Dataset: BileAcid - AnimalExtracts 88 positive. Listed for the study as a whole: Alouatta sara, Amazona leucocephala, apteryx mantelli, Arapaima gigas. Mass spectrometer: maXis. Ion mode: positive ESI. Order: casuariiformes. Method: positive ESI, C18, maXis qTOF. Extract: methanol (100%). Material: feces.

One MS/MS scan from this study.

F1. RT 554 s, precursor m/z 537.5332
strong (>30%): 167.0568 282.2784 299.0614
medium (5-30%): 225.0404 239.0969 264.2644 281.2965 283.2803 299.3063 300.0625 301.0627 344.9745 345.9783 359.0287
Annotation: Likely formula C34H68N2O2 ([M+H]+, ion C34H69N2O2+). Some main peaks are unassigned, so the spectrum may be mixed.
